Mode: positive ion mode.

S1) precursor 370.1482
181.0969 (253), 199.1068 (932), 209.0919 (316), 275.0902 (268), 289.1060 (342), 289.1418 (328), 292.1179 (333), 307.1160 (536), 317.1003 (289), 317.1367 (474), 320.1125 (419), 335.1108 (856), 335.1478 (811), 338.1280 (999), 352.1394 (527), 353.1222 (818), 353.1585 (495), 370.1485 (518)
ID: Best ion formula, uncertain: C17H24NO8+. Retention time: 3.9 min.

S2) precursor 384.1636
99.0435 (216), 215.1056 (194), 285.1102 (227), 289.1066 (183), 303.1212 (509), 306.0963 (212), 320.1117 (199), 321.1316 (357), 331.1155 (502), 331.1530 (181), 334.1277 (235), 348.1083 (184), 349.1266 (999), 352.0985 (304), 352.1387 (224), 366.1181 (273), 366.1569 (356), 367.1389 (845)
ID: Precursor loses H2O + NH3 to 349.1266. Fragments with one fitting formula: 99.0435 C5H7O2+. Retention time: 3.7 min.

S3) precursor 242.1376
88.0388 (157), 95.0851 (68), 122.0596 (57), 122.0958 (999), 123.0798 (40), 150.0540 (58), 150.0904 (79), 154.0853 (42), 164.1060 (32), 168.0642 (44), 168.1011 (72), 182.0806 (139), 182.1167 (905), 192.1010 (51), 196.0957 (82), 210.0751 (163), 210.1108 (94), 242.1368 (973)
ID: Tentatively C=C(C)C1CNC(C(=O)OC)C1CC(=O)OC (C12H19NO4, [M+H]+). Class: Carboxylic acids and derivatives. Retention time: 3.8 min.
Ranked candidates for C12H19NO4 [M+H]+: C=C(C)C1CNC(C(=O)OC)C1CC(=O)OC: 60%; none of these: 40%
Peaks: m/z 88.0388 C3H6NO2+; m/z 95.0851 C7H11+; m/z 122.0596 C7H8NO+; m/z 122.0958 C8H12N+; m/z 150.0904 C9H12NO+ (loss of C3H8O3); m/z 154.0853 C8H12NO2+ (loss of C4H8O2); m/z 168.0642 C8H10NO3+ (loss of C4H10O); m/z 168.1011 C9H14NO2+ (loss of C3H6O2); m/z 182.0806 C9H12NO3+ (loss of C3H8O); m/z 182.1167 C10H16NO2+ (loss of C2H4O2); m/z 192.1010 C11H14NO2+ (loss of CH6O2); m/z 196.0957 C10H14NO3+ (loss of C2H6O); m/z 210.1108 C11H16NO3+ (loss of CH4O); m/z 242.1368 C12H20NO4+ (precursor)

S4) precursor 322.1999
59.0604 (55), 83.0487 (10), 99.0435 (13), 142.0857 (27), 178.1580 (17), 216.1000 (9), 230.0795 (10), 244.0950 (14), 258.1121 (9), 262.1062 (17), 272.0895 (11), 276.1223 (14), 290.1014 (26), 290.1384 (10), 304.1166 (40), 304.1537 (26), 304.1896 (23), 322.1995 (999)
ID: Best ion formula, uncertain: C18H28NO4+. Retention time: 3.7 min.

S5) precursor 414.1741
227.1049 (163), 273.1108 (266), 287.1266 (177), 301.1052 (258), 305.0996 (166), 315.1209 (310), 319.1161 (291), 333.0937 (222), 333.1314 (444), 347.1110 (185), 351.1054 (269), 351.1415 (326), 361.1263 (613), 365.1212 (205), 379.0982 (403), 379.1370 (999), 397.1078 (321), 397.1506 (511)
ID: Precursor loses H2O + NH3 to 379.1370. Retention time: 3.8 min.

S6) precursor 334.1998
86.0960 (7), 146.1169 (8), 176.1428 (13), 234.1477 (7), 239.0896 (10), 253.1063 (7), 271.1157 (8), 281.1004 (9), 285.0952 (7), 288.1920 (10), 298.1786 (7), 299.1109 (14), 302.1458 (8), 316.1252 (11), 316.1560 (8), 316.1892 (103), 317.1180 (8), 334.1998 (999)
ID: Likely formula C19H27NO4 ([M+H]+, ion C19H28NO4+). Retention time: 3.7 min.
Ranked candidates for C19H27NO4 [M+H]+: Drotebanol, COc1ccc2c(c1OC)C13CCN(C)C(C2)C1(O)CCC(O)C3: 39%; none of these: 61%
Peaks: m/z 86.0960 C5H12N+; m/z 146.1169 C7H16NO2+; m/z 176.1428 C12H18N+; m/z 234.1477 C14H20NO2+; m/z 298.1786 C19H24NO2+ (loss of 2 H2O); m/z 316.1892 C19H26NO3+ (loss of H2O); m/z 334.1998 C19H28NO4+ (precursor)

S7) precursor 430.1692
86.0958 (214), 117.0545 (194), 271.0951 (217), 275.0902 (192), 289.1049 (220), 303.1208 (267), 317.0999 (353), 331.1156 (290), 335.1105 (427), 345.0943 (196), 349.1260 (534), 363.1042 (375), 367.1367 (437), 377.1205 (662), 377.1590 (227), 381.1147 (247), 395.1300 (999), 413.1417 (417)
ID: Composition C19H28NO10+; not identified further. Retention time: 3.9 min.
Peaks: m/z 117.0545 C5H9O3+; m/z 271.0951 C16H15O4+; m/z 289.1049 C16H17O5+; m/z 303.1208 C17H19O5+; m/z 317.0999 C17H17O6+; m/z 331.1156 C18H19O6+ (loss of CH9NO4); m/z 335.1105 C17H19O7+ (loss of C2H9NO3); m/z 345.0943 C18H17O7+ (loss of CH11NO3); m/z 349.1260 C18H21O7+ (loss of CH7NO3); m/z 367.1367 C18H23O8+ (loss of CH5NO2); m/z 377.1205 C19H21O8+ (loss of 2 H2O + NH3); m/z 413.1417 C19H25O10+ (loss of NH3)

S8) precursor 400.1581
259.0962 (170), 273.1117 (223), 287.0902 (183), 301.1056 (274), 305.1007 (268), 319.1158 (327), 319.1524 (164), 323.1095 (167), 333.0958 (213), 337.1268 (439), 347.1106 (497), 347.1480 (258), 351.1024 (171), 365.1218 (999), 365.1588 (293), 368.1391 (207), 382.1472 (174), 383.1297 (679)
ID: Precursor loses H2O to 382.1472, H2O + NH3 to 365.1218. Retention time: 3.6 min.

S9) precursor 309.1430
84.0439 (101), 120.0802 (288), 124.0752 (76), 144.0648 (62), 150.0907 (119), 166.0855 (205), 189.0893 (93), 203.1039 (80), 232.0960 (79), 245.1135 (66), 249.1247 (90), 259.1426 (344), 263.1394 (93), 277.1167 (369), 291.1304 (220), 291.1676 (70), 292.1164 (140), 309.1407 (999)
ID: Precursor loses NH3 to 292.1164, CH4O to 277.1167. Candidate ion formulas, none certain: C15H21N2O5+ (58% of fragment height). The first would be C15H20N2O5 as [M+H]+. If C15H21N2O5+: assigned ions: 292.1164 C15H18NO5+, 277.1167 C14H17N2O4+, 232.0960 C13H14NO3+, 189.0893 C12H13O2+, 166.0855 C9H12NO2+, 150.0907 C9H12NO+, 144.0648 C6H10NO3+, 124.0752 C7H10NO+, 120.0802 C8H10N+, 84.0439 C4H6NO+. Retention time: 3.6 min.

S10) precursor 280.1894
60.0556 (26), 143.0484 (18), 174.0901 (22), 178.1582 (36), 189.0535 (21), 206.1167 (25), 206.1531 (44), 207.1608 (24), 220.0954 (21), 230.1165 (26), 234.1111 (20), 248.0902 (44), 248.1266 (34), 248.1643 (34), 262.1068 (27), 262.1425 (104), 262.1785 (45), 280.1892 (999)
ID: Best ion formula, uncertain: C16H26NO3+. Retention time: 3.6 min.

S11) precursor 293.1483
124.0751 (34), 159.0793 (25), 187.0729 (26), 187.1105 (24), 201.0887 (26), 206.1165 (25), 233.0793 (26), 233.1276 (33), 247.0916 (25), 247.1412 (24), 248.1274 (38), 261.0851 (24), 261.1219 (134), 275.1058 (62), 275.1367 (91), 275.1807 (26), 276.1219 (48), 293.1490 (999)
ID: Likely formula C15H20N2O4 ([M+H]+, ion C15H21N2O4+). Retention time: 3.7 min.
Peaks: m/z 124.0751 C7H10NO+; m/z 159.0793 C11H11O+; m/z 187.1105 C13H15O+; m/z 206.1165 C12H16NO2+ (loss of C3H5NO2); m/z 233.0793 C13H13O4+ (loss of C2H8N2); m/z 233.1276 C13H17N2O2+ (loss of C2H4O2); m/z 248.1274 C14H18NO3+ (loss of CH3NO); m/z 261.1219 C14H17N2O3+ (loss of CH4O); m/z 275.1367 C15H19N2O3+ (loss of H2O); m/z 276.1219 C15H18NO4+ (loss of NH3); m/z 293.1490 C15H21N2O4+ (precursor)

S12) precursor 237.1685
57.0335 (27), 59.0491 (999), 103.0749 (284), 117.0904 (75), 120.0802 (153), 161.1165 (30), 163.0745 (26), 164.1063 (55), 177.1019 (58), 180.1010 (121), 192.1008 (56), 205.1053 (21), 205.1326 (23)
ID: Candidate ion formulas, none certain: C11H25O5+ (49% of fragment height). The first would be C11H24O5 as [M+H]+. If C11H25O5+: assigned ions: 117.0904 C6H13O2+, 103.0749 C5H11O2+, 59.0491 C3H7O+. Retention time: 3.8 min.

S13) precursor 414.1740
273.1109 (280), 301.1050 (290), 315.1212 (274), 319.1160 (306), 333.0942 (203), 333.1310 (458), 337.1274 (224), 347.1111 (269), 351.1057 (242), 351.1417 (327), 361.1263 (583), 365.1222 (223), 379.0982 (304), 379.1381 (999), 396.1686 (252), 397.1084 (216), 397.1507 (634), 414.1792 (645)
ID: Precursor loses H2O + NH3 to 379.1381. Retention time: 3.9 min.

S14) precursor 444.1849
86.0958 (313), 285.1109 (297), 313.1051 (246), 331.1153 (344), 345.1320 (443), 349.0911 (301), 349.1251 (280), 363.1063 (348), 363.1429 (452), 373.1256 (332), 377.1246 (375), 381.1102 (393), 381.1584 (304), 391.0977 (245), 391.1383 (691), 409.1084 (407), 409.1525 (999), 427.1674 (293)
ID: Composition C20H30NO10+; not identified further. This scan alone may not settle the call. Retention time: 3.8 min.
Peaks: m/z 285.1109 C17H17O4+; m/z 313.1051 C18H17O5+; m/z 331.1153 C18H19O6+; m/z 345.1320 C19H21O6+ (loss of CH9NO4); m/z 363.1063 C18H19O8+ (loss of C2H11NO2); m/z 363.1429 C19H23O7+ (loss of CH7NO3); m/z 373.1256 C20H21O7+ (loss of H9NO3)

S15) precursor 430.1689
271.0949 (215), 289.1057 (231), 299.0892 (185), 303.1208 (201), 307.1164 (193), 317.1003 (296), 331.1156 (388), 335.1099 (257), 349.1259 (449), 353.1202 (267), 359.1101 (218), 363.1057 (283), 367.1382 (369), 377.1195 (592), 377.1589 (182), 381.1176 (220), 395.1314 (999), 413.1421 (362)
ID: Likely formula C19H24O10 ([M+NH4]+, ion C19H28NO10+). Retention time: 3.7 min.
Peaks: m/z 271.0949 C16H15O4+; m/z 289.1057 C16H17O5+; m/z 299.0892 C17H15O5+; m/z 303.1208 C17H19O5+; m/z 307.1164 C16H19O6+; m/z 317.1003 C17H17O6+; m/z 331.1156 C18H19O6+ (loss of CH9NO4); m/z 335.1099 C17H19O7+ (loss of C2H9NO3); m/z 349.1259 C18H21O7+ (loss of CH7NO3); m/z 353.1202 C17H21O8+ (loss of C2H7NO2); m/z 359.1101 C19H19O7+ (loss of H9NO3); m/z 363.1057 C18H19O8+ (loss of CH9NO2); m/z 395.1314 C19H23O9+ (loss of H2O + NH3); m/z 413.1421 C19H25O10+ (loss of NH3)

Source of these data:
Listed for the study as a whole: environmental samples, Synechococcus
MS platform: Q Exactive Plus
Preparation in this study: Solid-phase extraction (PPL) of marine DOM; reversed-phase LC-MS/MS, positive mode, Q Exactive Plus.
Method: positive mode MS2, Q Exactive Plus
Material: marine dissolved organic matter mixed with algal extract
Title: DOM Inter-Laboratory-LCMS-2021-Lab030
